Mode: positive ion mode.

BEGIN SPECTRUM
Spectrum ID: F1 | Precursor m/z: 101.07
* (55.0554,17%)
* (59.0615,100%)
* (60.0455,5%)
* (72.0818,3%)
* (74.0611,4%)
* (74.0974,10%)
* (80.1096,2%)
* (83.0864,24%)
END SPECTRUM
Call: Unassigned. Elutes at 23.0 min.

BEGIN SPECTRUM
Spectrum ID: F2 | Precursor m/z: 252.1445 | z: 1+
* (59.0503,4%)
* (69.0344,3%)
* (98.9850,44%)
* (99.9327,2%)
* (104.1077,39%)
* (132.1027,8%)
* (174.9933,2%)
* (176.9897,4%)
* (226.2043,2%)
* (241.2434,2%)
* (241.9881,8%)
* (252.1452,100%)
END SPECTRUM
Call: Small ions: 132.1027 C6H14NO2+, 104.1077 C5H14NO+, 69.0344 C4H5O+. Elutes at 23.0 min.

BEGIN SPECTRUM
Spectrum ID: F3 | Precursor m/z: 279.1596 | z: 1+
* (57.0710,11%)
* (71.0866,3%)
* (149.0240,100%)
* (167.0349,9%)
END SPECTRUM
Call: Unknown. Elutes at 23.1 min.

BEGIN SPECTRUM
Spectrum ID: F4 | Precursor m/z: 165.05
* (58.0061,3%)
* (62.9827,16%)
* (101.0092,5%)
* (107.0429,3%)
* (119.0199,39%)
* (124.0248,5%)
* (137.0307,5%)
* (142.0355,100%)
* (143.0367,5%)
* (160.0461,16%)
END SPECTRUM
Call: Reads as magnesium adduct ion (MgC6H9N2O2+). Elutes at 23.1 min.

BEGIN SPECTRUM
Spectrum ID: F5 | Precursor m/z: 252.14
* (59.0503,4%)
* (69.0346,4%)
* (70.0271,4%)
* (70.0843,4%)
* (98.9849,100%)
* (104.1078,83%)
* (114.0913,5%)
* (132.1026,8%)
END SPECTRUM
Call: Small ions: 132.1026 C6H14NO2+, 104.1078 C5H14NO+. Elutes at 23.2 min.

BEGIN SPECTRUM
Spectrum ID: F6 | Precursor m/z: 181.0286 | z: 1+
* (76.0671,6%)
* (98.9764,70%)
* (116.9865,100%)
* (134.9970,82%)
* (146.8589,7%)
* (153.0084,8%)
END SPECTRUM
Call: Reads as calcium adduct ion (CaC6H9N2O2+). Elutes at 23.2 min.

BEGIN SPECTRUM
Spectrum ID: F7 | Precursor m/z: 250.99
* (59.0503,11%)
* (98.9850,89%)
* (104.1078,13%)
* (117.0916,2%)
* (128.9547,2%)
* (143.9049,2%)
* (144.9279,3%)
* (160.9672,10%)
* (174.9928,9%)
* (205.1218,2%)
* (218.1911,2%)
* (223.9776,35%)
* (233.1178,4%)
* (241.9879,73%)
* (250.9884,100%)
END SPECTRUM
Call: Likely inorganic or metal-containing ion. Elutes at 23.2 min.

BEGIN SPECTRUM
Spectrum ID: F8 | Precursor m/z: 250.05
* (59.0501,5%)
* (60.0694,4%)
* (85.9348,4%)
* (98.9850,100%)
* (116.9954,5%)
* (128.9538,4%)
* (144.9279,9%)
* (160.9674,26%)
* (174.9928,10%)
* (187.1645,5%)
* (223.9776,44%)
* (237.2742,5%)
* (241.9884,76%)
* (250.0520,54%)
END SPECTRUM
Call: Likely inorganic or metal-containing ion. Elutes at 23.2 min.

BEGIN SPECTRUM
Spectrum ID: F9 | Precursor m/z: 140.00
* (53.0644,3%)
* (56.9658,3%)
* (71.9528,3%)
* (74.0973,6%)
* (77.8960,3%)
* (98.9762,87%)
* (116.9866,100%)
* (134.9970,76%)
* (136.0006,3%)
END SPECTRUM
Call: Likely inorganic or metal-containing ion. Elutes at 23.3 min.

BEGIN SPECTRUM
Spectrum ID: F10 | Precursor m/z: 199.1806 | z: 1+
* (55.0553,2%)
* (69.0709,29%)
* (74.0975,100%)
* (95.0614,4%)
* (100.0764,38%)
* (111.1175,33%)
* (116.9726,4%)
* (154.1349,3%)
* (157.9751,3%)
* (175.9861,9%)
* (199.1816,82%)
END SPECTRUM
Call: Small ions: 111.1175 C8H15+, 100.0764 C5H10NO+, 74.0975 C4H12N+, 69.0709 C5H9+. Elutes at 23.3 min.

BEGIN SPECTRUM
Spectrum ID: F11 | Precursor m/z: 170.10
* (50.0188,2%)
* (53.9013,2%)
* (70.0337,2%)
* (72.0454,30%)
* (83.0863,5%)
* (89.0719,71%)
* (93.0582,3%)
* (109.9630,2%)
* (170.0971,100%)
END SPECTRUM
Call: Small ions: 83.0863 C6H11+. Elutes at 23.4 min.

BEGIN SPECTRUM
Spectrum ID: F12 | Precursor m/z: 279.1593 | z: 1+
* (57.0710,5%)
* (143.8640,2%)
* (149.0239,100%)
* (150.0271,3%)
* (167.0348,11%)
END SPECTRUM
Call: No annotation. Elutes at 23.5 min.

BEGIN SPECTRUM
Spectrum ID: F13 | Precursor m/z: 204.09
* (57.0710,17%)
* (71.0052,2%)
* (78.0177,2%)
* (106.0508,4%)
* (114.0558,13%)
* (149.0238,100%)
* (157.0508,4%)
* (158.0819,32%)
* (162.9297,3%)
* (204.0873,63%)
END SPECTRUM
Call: No confident match or formula. Elutes at 23.5 min.

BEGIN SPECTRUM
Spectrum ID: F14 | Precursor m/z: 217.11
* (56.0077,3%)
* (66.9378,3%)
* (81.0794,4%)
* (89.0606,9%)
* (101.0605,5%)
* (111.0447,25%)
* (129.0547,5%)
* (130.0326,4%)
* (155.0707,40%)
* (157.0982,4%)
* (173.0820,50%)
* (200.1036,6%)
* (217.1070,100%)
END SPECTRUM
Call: No confident match or formula. Elutes at 23.5 min.

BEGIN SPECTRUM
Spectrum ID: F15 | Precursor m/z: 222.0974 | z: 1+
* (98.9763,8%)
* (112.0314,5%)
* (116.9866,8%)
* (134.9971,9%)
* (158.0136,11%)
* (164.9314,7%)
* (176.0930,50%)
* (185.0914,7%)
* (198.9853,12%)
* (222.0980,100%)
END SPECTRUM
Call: No annotation. Elutes at 23.6 min.

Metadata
Sample origin: Nocardioides_sp
Mass spectrometer: Q Exactive
Preparation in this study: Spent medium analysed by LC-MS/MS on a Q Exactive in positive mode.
Sample metadata: material: spent medium; strain: URHA0020; method: Q Exactive, positive mode, LC-MS/MS; treatment: bacterial isolate incubation in plant exudates
Study: Avena isolates exudates uptake
Tags: Avena, isolates, exudates, uptake
